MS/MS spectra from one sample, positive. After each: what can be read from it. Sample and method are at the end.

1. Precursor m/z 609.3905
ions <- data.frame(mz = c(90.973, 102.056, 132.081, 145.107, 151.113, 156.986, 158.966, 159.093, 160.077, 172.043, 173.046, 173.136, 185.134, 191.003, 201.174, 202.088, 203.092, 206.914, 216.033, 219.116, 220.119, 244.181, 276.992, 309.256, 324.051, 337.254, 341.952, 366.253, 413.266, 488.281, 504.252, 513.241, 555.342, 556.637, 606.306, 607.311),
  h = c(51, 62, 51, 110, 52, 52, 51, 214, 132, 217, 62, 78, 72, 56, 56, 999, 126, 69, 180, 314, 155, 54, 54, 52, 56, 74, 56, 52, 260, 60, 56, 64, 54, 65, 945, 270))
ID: Best ion formula, uncertain: C36H53N2O6+. Estimated probability 0.80. Retention time: 5.8 min.
Annotated peaks: 555.342: C32H47N2O6+ loss of C4H6 | 324.051: C17H10NO6+ | 202.088: C12H12NO2+ | 185.134: C14H17+ | 160.077: C10H10NO+ | 159.093: C10H11N2+ | 151.113: C10H15O+ | 132.081: C9H10N+ | 102.056: C4H8NO2+

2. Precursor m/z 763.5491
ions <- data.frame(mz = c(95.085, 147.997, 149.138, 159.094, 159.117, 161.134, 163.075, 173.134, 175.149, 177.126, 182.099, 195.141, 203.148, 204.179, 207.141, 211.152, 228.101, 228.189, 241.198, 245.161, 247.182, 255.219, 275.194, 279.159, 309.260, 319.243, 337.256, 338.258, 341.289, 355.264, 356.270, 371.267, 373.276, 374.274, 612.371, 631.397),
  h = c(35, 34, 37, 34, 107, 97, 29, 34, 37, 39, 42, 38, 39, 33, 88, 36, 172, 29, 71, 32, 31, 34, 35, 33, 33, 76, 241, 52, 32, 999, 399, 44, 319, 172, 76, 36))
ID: Best ion formula, uncertain: C48H75O7+. Estimated probability 0.54. Retention time: 6.6 min.
Candidates for C48H74O7 [M+H]+, with the chance of each: CC(CCC(=O)OC1CCC2(C)C(CC(=O)C3C2CCC2(C)C(C(C)CCC(=O)O)CCC32)C1)C1CCC2C3CCC4CC(O)CC(=O)C4(C)C3CCC12C 0.05 | CC(CCC(=O)OC1CCC2(C)C(CC(=O)C3C2CCC2(C)C(C(C)CCC(=O)O)CCC32)C1)C1CCC2C3C(=O)CC4CC(O)CCC4(C)C3CCC12C 0.05 | not listed 0.90
Annotated peaks: 373.276: C24H37O3+ | 355.264: C24H35O2+ | 337.256: C24H33O+ | 319.243: C24H31+ | 241.198: C18H25+ | 207.141: C13H19O2+ | 161.134: C12H17+ | 159.117: C12H15+

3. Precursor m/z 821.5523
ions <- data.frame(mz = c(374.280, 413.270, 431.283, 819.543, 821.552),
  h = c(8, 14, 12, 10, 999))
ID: Ion C48H78NaO9+, likely [M+Na]+ of C48H78O9; structure open. This scan alone may not settle the call. Estimated probability 0.71. Retention time: 6.5 min.
Candidates for C48H78O9 [M+Na]+, with the chance of each: CC(CCC(=O)OC1CCC2(C)C(C1)CC(O)C1C2CC(O)C2(C)C(C(C)CCC(=O)O)CCC12)C1CCC2C3C(O)CC4CC(O)CCC4(C)C3CC(O)C12C 0.33 | not listed 0.67

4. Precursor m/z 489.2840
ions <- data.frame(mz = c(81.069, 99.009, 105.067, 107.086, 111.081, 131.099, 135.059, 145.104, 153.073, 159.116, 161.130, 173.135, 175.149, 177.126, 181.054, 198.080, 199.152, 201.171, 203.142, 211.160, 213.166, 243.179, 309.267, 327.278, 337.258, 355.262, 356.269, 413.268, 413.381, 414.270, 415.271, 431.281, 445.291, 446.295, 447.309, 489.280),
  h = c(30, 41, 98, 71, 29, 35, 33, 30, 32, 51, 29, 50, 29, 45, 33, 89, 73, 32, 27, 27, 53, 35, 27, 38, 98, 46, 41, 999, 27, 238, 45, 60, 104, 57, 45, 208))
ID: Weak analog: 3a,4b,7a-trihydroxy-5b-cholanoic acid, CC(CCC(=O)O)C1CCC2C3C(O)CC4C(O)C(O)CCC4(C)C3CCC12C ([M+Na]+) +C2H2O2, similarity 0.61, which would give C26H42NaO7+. Retention time: 6.1 min.

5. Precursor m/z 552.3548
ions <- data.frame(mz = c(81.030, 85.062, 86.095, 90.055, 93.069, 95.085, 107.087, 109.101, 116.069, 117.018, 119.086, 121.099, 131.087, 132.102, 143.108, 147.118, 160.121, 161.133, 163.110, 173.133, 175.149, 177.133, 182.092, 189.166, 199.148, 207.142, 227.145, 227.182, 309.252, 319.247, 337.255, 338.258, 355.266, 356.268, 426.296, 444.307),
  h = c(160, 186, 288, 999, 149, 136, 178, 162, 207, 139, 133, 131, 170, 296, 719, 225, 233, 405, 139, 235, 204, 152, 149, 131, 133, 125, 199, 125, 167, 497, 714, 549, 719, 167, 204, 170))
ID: Fragments with one fitting formula: 107.087 C8H11+, 90.055 C3H8NO2+, 86.095 C5H12N+. Retention time: 5.9 min.

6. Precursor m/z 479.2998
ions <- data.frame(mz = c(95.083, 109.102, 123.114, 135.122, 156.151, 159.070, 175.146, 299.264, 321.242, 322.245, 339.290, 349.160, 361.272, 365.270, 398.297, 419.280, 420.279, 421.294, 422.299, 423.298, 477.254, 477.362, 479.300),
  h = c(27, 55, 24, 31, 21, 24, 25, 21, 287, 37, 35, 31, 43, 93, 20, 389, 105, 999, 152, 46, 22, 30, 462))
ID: Ion C25H44NaO7+, likely [M+Na]+ of C25H44O7; structure open. This scan alone may not settle the call. Estimated probability 0.93. Retention time: 7.0 min.
Annotated peaks: 479.300: C25H44NaO7+ precursor | 419.280: C23H40NaO5+ loss of C2H4O2 | 109.102: C8H13+

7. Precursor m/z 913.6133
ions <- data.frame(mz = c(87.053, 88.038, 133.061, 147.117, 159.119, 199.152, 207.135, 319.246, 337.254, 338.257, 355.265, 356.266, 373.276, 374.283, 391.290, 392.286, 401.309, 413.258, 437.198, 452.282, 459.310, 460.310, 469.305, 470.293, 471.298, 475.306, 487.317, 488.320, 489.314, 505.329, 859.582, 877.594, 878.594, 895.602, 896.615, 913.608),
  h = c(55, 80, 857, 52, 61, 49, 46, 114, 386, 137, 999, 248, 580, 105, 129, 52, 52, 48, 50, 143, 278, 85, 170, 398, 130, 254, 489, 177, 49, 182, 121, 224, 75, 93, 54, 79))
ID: Best ion formula, uncertain: C52H85N2O11+. Estimated probability 0.66. Retention time: 6.3 min.
Candidates for C52H84N2O11 [M+H]+, with the chance of each: CC(CCC(=O)NCC(=O)OC1CCC2(C)C(C1)CC(O)C1C2CC(O)C2(C)C(C(C)CCC(=O)NCC(=O)O)CCC12)C1CCC2C3C(O)CC4CC(O)CCC4(C)C3CC(O)C12C 0.40 | CC(CCC(=O)NCC(=O)OC1CC2C(C(O)CC3CC(O)CCC32C)C2CCC(C(C)CCC(=O)C(N)C(=O)O)C12C)C1CCC2C3C(O)CC4CC(O)CCC4(C)C3CC(O)C12C 0.04 | not listed 0.56
Annotated peaks: 895.602: C52H83N2O10+ loss of H2O | 877.594: C52H81N2O9+ loss of 2 H2O | 859.582: C52H79N2O8+ loss of 3 H2O | 470.293: C28H40NO5+ | 460.310: C27H42NO5+ | 452.282: C28H38NO4+ | 401.309: C26H41O3+ | 373.276: C24H37O3+ | 337.254: C24H33O+ | 207.135: C8H19N2O4+ | 159.119: C12H15+ | 147.117: C11H15+ | 133.061: C4H9N2O3+ | 88.038: C3H6NO2+

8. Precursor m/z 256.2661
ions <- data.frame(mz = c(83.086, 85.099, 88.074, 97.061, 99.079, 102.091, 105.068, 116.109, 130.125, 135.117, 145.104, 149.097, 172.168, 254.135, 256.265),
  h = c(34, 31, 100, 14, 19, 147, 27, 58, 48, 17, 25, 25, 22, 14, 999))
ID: Best ion formula, uncertain: C16H34NO+. This scan alone may not settle the call. Retention time: 7.0 min.

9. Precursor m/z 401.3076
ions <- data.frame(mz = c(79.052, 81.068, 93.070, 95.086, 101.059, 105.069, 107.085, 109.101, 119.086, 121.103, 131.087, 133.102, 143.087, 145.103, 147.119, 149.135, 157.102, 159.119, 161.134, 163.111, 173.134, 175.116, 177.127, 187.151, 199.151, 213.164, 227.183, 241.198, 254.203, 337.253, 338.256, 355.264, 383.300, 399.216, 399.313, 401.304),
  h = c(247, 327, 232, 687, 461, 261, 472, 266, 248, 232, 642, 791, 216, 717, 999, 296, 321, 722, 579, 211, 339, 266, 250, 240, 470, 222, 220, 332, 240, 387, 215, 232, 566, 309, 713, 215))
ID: Tentatively CCOC(=O)CCC(C)C1CCC2C3C(O)C(O)C4CC(O)CCC4(C)C3CCC12C (C26H44O5, [M+H-2H2O]+). Estimated probability 0.53. Retention time: 6.9 min.
Candidates, with the chance of each: CCOC(=O)CCC(C)C1CCC2C3C(O)C(O)C4CC(O)CCC4(C)C3CCC12C as [M+H-2H2O]+ 0.53 | CCOC(=O)CCC(C)C1CCC2C3C=CC4=CC(O)CCC4(C)C3CCC12C as [M+H]+ 0.04 | not listed 0.43
Annotated peaks: 401.304: C26H41O3+ precursor | 383.300: C26H39O2+ loss of H2O | 355.264: C24H35O2+ loss of C2H6O | 337.253: C24H33O+ loss of C2H8O2 | 241.198: C18H25+ loss of C8H16O3 | 227.183: C17H23+ loss of C9H18O3 | 213.164: C16H21+ loss of C10H20O3 | 199.151: C15H19+ | 187.151: C14H19+ | 177.127: C12H17O+ | 173.134: C13H17+ | 161.134: C12H17+ | 159.119: C12H15+ | 157.102: C12H13+ | 149.135: C11H17+ | 147.119: C11H15+ | 145.103: C11H13+ | 143.087: C11H11+ | 133.102: C10H13+ | 131.087: C10H11+ | 121.103: C9H13+ | 119.086: C9H11+ | 109.101: C8H13+ | 107.085: C8H11+ | 105.069: C8H9+ | 101.059: C5H9O2+ | 95.086: C7H11+ | 93.070: C7H9+

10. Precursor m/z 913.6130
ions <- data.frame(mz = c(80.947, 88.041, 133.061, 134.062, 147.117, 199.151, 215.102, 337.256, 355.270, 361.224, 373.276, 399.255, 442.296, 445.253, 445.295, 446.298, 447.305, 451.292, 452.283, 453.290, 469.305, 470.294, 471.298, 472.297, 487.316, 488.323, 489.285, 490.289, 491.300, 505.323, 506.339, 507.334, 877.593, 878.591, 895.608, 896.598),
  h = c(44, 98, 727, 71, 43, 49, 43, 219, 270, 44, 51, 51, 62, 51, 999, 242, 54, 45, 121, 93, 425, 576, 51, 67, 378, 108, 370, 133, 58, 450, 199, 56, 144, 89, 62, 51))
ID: Losses from the precursor: 2 H2O to 877.593. Fragments with one fitting formula: 88.041 C3H6NO2+. Retention time: 6.0 min.

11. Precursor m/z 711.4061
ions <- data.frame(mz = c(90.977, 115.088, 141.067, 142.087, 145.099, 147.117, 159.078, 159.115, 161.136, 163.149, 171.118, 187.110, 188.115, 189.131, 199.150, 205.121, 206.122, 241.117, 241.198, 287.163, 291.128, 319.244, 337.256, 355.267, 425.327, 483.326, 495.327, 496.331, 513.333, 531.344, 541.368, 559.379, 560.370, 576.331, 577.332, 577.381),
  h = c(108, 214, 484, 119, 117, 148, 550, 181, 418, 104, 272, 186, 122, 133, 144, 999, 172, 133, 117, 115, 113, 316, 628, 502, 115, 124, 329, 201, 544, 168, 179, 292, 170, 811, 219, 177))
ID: Losses from the precursor: C6H12O6 to 531.344. Fragments with one fitting formula: 115.088 C5H11N2O+. Retention time: 6.1 min.

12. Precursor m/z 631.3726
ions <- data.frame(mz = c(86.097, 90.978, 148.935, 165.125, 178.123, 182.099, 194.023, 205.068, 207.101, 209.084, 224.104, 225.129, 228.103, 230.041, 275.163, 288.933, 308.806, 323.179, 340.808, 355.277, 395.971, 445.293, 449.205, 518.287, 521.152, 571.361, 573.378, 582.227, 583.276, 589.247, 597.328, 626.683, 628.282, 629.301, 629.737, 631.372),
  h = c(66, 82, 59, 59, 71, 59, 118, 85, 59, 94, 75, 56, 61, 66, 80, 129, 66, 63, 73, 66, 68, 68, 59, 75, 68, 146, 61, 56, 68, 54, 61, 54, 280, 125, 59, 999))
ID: Best ion formula, uncertain: C36H52N2NaO6+. This ion alone may not settle the call. Estimated probability 0.79. Retention time: 5.8 min.
Annotated peaks: 631.372: C36H52N2NaO6+ precursor | 573.378: C36H49N2O4+ loss of H3NaO2 | 571.361: C36H47N2O4+ loss of H5NaO2 | 518.287: C30H41NNaO5+ loss of C6H11NO | 230.041: C10H9NNaO4+ | 225.129: C16H17O+ | 224.104: C13H15NNaO+ | 182.099: C13H12N+ | 178.123: C11H16NO+ | 90.978: C3NaO2+ | 86.097: C5H12N+

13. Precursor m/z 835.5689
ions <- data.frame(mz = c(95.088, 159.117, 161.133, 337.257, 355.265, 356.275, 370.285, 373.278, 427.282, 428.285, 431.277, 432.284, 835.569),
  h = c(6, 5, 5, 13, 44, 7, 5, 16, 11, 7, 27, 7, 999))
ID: Best ion formula, uncertain: C49H80NaO9+. This ion alone may not settle the call. Estimated probability 0.64. Retention time: 6.9 min.
Annotated peaks: 835.569: C49H80NaO9+ precursor | 95.088: C7H11+

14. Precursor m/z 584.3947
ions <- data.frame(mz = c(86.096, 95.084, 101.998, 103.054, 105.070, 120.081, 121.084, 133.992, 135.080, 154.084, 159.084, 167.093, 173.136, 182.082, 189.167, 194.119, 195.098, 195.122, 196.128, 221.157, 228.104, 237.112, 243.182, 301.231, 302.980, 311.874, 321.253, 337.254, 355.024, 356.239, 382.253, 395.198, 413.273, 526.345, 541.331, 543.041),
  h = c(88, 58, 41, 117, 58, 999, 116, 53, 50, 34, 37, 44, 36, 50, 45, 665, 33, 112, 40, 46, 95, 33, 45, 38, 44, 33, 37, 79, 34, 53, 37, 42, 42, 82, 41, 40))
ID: Ion C35H54NO6+, likely [M+H]+ of C35H53NO6; structure open. This scan alone may not settle the call. Estimated probability 0.70. Retention time: 6.2 min.
Candidates for C35H53NO6 [M+H]+, with the chance of each: CCOC(=O)C(Cc1ccccc1)NC(=O)CCC(C)C1CCC2C3C(O)CC4CC(O)CCC4(C)C3CC(O)C12C 0.29 | not listed 0.71
Annotated peaks: 413.273: C26H37O4+ loss of C9H17NO2 | 337.254: C24H33O+ | 228.104: C14H14NO2+ | 221.157: C14H21O2+ | 194.119: C11H16NO2+ | 189.167: C14H21+ | 182.082: C9H12NO3+ | 167.093: C6H15O5+ | 135.080: C9H11O+ | 120.081: C8H10N+ | 105.070: C8H9+ | 103.054: C8H7+ | 86.096: C5H12N+

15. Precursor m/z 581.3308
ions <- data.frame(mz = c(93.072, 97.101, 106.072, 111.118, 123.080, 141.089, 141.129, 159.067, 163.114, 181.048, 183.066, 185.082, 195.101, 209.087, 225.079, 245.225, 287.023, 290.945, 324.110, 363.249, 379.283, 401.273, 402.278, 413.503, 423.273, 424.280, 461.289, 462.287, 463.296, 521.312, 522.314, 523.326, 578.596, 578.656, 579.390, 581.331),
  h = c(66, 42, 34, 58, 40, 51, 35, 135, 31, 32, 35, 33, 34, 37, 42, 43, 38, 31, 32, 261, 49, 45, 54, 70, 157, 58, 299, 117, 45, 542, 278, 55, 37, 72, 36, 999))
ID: Ion C29H50NaO10+, likely [M+Na]+ of C29H50O10; structure open. This scan alone may not settle the call. Estimated probability 0.93. Retention time: 6.9 min.
Annotated peaks: 581.331: C29H50NaO10+ precursor | 521.312: C27H46NaO8+ loss of C2H4O2 | 363.249: C20H36NaO4+ | 225.079: C11H13O5+ | 185.082: C9H13O4+ | 183.066: C9H11O4+ | 181.048: C7H10NaO4+ | 163.114: C11H15O+ | 159.067: C7H11O4+ | 141.129: C9H17O+ | 141.089: C6H14NaO2+ | 111.118: C8H15+ | 97.101: C7H13+

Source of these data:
Acquired on: maXis
Material: synthetic conjugated bile acid mixture (bile acids CA, CDCA, DCA, HDCA, UDCA, muricholic acids with amino acids)
Run type: standard
Method: maXis Q-ToF LC-MS/MS
Study: Synthetic Conjugated Bile Acid Mixtures qtof
